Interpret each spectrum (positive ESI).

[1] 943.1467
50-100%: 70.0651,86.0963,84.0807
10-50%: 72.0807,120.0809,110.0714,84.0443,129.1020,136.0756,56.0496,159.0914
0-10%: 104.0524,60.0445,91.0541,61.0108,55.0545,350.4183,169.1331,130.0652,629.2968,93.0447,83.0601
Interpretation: Small ions: 169.1331 C9H17N2O+, 159.0914 C10H11N2+, 136.0756 C8H10NO+, 130.0652 C9H8N+, 129.1020 C6H13N2O+, 120.0809 C8H10N+, 110.0714 C5H8N3+, 93.0447 C5H5N2+, 91.0541 C7H7+, 86.0963 C5H12N+, 84.0807 C5H10N+, 84.0443 C4H6NO+, 83.0601 C4H7N2+, 72.0807 C4H10N+, 70.0651 C4H8N+, 60.0445 C2H6NO+, 56.0496 C3H6N+, 55.0545 C4H7+. Commonly read as 136.0756 (tyrosine immonium), 120.0809 (phenylalanine immonium), 110.0714 (histidine immonium), though other structures fit. No formula scored well. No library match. tR 5.6 min.

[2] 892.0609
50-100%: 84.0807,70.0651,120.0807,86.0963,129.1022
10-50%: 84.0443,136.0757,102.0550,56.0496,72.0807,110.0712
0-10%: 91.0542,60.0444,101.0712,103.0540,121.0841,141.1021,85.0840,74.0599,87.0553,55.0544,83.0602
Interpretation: Small ions: 141.1021 C7H13N2O+, 136.0757 C8H10NO+, 129.1022 C6H13N2O+, 120.0807 C8H10N+, 110.0712 C5H8N3+, 103.0540 C8H7+, 102.0550 C4H8NO2+, 101.0712 C4H9N2O+, 91.0542 C7H7+, 87.0553 C3H7N2O+, 86.0963 C5H12N+, 84.0807 C5H10N+, 84.0443 C4H6NO+, 74.0599 C3H8NO+, 72.0807 C4H10N+, 70.0651 C4H8N+, 60.0444 C2H6NO+, 56.0496 C3H6N+. Commonly read as 136.0757 (tyrosine immonium), 120.0807 (phenylalanine immonium), 86.0963 (leucine or isoleucine immonium), though other structures fit. No formula scored well. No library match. tR 5.3 min.

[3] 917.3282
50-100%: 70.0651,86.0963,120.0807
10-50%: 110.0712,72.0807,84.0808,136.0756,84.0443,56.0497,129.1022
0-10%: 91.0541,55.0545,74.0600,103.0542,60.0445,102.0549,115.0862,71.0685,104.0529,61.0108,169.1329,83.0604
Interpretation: Small ions: 136.0756 C8H10NO+, 129.1022 C6H13N2O+, 120.0807 C8H10N+, 115.0862 C5H11N2O+, 110.0712 C5H8N3+, 103.0542 C8H7+, 102.0549 C4H8NO2+, 91.0541 C7H7+, 86.0963 C5H12N+, 84.0808 C5H10N+, 84.0443 C4H6NO+, 74.0600 C3H8NO+, 72.0807 C4H10N+, 70.0651 C4H8N+, 60.0445 C2H6NO+, 56.0497 C3H6N+, 55.0545 C4H7+. Commonly read as 136.0756 (tyrosine immonium), 120.0807 (phenylalanine immonium), 110.0712 (histidine immonium), though other structures fit. No formula scored well. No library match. tR 5.4 min.

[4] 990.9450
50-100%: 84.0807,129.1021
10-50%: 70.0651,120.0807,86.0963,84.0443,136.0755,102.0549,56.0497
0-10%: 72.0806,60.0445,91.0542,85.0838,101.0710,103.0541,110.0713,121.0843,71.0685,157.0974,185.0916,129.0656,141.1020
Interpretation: Small ions: 136.0755 C8H10NO+, 129.1021 C6H13N2O+, 120.0807 C8H10N+, 102.0549 C4H8NO2+, 91.0542 C7H7+, 86.0963 C5H12N+, 84.0807 C5H10N+, 84.0443 C4H6NO+, 72.0806 C4H10N+, 70.0651 C4H8N+, 60.0445 C2H6NO+, 56.0497 C3H6N+. Commonly read as 120.0807 (phenylalanine immonium), 86.0963 (leucine or isoleucine immonium), 84.0807 (lysine or pipecolate immonium), though other structures fit. No formula scored well. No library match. tR 5.4 min.

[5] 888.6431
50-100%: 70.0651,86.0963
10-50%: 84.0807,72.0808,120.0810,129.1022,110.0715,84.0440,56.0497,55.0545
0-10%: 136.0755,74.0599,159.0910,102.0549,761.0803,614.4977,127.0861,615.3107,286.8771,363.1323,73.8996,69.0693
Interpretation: Small ions: 159.0910 C10H11N2+, 136.0755 C8H10NO+, 129.1022 C6H13N2O+, 127.0861 C6H11N2O+, 120.0810 C8H10N+, 110.0715 C5H8N3+, 102.0549 C4H8NO2+, 86.0963 C5H12N+, 84.0807 C5H10N+, 84.0440 C4H6NO+, 74.0599 C3H8NO+, 72.0808 C4H10N+, 70.0651 C4H8N+, 56.0497 C3H6N+, 55.0545 C4H7+. Commonly read as 120.0810 (phenylalanine immonium), 110.0715 (histidine immonium), 86.0963 (leucine or isoleucine immonium), though other structures fit. No formula scored well. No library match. tR 5.5 min.

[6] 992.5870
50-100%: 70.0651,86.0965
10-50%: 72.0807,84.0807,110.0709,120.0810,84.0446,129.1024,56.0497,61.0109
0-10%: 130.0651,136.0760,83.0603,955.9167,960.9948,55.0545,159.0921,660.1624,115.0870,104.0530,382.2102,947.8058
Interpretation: Small ions: 136.0760 C8H10NO+, 130.0651 C9H8N+, 129.1024 C6H13N2O+, 120.0810 C8H10N+, 110.0709 C5H8N3+, 86.0965 C5H12N+, 84.0807 C5H10N+, 84.0446 C4H6NO+, 83.0603 C4H7N2+, 72.0807 C4H10N+, 70.0651 C4H8N+, 56.0497 C3H6N+, 55.0545 C4H7+. Commonly read as 120.0810 (phenylalanine immonium), 110.0709 (histidine immonium), 86.0965 (leucine or isoleucine immonium), though other structures fit. No formula scored well. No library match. tR 5.7 min.

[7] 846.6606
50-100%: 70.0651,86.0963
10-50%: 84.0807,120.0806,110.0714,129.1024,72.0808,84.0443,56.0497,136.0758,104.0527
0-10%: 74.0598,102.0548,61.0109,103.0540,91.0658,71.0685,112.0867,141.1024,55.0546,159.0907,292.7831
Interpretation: Small ions: 141.1024 C7H13N2O+, 136.0758 C8H10NO+, 129.1024 C6H13N2O+, 120.0806 C8H10N+, 112.0867 C5H10N3+, 110.0714 C5H8N3+, 103.0540 C8H7+, 102.0548 C4H8NO2+, 86.0963 C5H12N+, 84.0807 C5H10N+, 84.0443 C4H6NO+, 74.0598 C3H8NO+, 72.0808 C4H10N+, 70.0651 C4H8N+, 56.0497 C3H6N+, 55.0546 C4H7+. Commonly read as 120.0806 (phenylalanine immonium), 110.0714 (histidine immonium), 86.0963 (leucine or isoleucine immonium), though other structures fit. No formula scored well. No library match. tR 5.3 min.

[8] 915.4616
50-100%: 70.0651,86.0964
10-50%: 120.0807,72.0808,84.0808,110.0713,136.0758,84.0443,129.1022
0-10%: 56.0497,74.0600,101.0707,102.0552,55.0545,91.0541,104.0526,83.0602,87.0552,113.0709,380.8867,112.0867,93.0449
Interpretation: Small ions: 136.0758 C8H10NO+, 129.1022 C6H13N2O+, 120.0807 C8H10N+, 113.0709 C5H9N2O+, 110.0713 C5H8N3+, 102.0552 C4H8NO2+, 101.0707 C4H9N2O+, 91.0541 C7H7+, 87.0552 C3H7N2O+, 86.0964 C5H12N+, 84.0808 C5H10N+, 84.0443 C4H6NO+, 83.0602 C4H7N2+, 74.0600 C3H8NO+, 72.0808 C4H10N+, 70.0651 C4H8N+, 56.0497 C3H6N+, 55.0545 C4H7+. Commonly read as 136.0758 (tyrosine immonium), 120.0807 (phenylalanine immonium), 110.0713 (histidine immonium), though other structures fit. No formula scored well. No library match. tR 5.4 min.

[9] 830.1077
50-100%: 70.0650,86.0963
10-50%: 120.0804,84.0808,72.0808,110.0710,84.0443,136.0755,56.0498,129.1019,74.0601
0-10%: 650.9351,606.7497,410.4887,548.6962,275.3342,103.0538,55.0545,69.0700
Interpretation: Small ions: 136.0755 C8H10NO+, 129.1019 C6H13N2O+, 120.0804 C8H10N+, 110.0710 C5H8N3+, 103.0538 C8H7+, 86.0963 C5H12N+, 84.0808 C5H10N+, 84.0443 C4H6NO+, 74.0601 C3H8NO+, 72.0808 C4H10N+, 70.0650 C4H8N+, 69.0700 C5H9+, 56.0498 C3H6N+, 55.0545 C4H7+. Commonly read as 136.0755 (tyrosine immonium), 120.0804 (phenylalanine immonium), 110.0710 (histidine immonium), though other structures fit. No formula scored well. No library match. tR 5.4 min.

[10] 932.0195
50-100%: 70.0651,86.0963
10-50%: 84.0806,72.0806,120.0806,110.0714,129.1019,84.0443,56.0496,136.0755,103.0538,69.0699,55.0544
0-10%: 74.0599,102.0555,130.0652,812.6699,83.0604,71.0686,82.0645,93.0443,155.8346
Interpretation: Small ions: 136.0755 C8H10NO+, 130.0652 C9H8N+, 129.1019 C6H13N2O+, 120.0806 C8H10N+, 110.0714 C5H8N3+, 103.0538 C8H7+, 93.0443 C5H5N2+, 86.0963 C5H12N+, 84.0806 C5H10N+, 84.0443 C4H6NO+, 83.0604 C4H7N2+, 82.0645 C5H8N+, 74.0599 C3H8NO+, 72.0806 C4H10N+, 70.0651 C4H8N+, 69.0699 C5H9+, 56.0496 C3H6N+, 55.0544 C4H7+. Commonly read as 120.0806 (phenylalanine immonium), 110.0714 (histidine immonium), 86.0963 (leucine or isoleucine immonium), though other structures fit. No formula scored well. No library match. tR 5.6 min.

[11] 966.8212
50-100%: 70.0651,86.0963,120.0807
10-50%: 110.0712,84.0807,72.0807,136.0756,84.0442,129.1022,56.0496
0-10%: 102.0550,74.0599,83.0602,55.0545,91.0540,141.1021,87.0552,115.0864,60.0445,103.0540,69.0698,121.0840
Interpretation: Small ions: 141.1021 C7H13N2O+, 136.0756 C8H10NO+, 129.1022 C6H13N2O+, 120.0807 C8H10N+, 115.0864 C5H11N2O+, 110.0712 C5H8N3+, 103.0540 C8H7+, 102.0550 C4H8NO2+, 91.0540 C7H7+, 87.0552 C3H7N2O+, 86.0963 C5H12N+, 84.0807 C5H10N+, 84.0442 C4H6NO+, 83.0602 C4H7N2+, 74.0599 C3H8NO+, 72.0807 C4H10N+, 70.0651 C4H8N+, 69.0698 C5H9+, 60.0445 C2H6NO+, 56.0496 C3H6N+, 55.0545 C4H7+. Commonly read as 136.0756 (tyrosine immonium), 120.0807 (phenylalanine immonium), 110.0712 (histidine immonium), though other structures fit. No formula scored well. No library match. tR 5.4 min.

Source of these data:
Organism or sample type: Mus musculus
MS platform: Q Exactive
Preparation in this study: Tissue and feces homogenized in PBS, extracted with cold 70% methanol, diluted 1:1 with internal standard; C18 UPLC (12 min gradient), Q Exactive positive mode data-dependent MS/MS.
Material: kidney
Extract: 70% methanol
Genotype: wild type
Dataset: BAAT knockout mouse metabolome
Tags: Mouse, bile acid, BAAT
